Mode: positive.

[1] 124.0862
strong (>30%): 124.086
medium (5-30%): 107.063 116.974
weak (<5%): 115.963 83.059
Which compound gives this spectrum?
Best ion formula, uncertain: C6H10N3+. A better scan would help confirm this. Elutes at 468 s.

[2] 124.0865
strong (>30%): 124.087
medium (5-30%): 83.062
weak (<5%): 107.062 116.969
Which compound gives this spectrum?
Best ion formula, uncertain: C6H10N3+. A better scan would help confirm this. Elutes at 473 s.

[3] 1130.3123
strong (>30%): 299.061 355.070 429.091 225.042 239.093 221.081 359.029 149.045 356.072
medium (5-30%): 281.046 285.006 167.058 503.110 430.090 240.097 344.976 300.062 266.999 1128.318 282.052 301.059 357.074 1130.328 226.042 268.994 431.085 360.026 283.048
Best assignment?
Likely siloxane background ion. Confidence 0.95. Elutes at 481 s.

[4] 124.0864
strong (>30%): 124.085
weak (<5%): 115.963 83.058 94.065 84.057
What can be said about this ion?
Ion formula C6H10N3+; adduct and structure open. A better scan would help confirm this. Elutes at 478 s.

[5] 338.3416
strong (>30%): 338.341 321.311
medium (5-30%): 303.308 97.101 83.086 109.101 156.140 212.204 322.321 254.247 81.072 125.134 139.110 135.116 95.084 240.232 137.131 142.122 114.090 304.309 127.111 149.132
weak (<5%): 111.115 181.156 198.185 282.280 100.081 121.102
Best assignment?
Ion formula C22H44NO+; adduct and structure open. Elutes at 464 s.

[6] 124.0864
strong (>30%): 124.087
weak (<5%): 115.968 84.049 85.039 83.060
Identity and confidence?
Best ion formula, uncertain: C6H10N3+. Elutes at 475 s.

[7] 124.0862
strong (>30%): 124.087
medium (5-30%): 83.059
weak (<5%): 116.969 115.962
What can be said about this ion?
Ion formula C6H10N3+; adduct and structure open. A better scan would help confirm this. Elutes at 482 s.

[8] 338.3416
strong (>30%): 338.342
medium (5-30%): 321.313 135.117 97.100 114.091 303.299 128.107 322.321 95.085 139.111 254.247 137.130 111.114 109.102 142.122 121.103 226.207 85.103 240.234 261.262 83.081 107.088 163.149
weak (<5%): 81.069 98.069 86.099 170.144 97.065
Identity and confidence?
Likely formula C22H43NO ([M+H]+, ion C22H44NO+). Confidence 0.91. Elutes at 464 s.
Peaks:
  m/z 81.069 C6H9+
  m/z 95.085 C7H11+
  m/z 97.065 C6H9O+
  m/z 97.100 C7H13+
  m/z 109.102 C8H13+
  m/z 114.091 C6H12NO+
  m/z 128.107 C7H14NO+
  m/z 135.117 C10H15+
  m/z 139.111 C9H15O+ (loss of C13H29N)
  m/z 142.122 C8H16NO+ (loss of C14H28)
  m/z 254.247 C16H32NO+ (loss of C6H12)
  m/z 321.313 C22H41O+ (loss of NH3)
  m/z 338.342 C22H44NO+ precursor

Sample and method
Source given for the study: Homo sapiens
Instrument: maXis
Medium: tryptic soy broth
Method: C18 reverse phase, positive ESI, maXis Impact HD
Strain: Lactobacillus gasseri EX336960VC07
Material: culture supernatant
Extract: SPE, 100% methanol elution
Setting: anaerobic
Study: HMP cultures full set
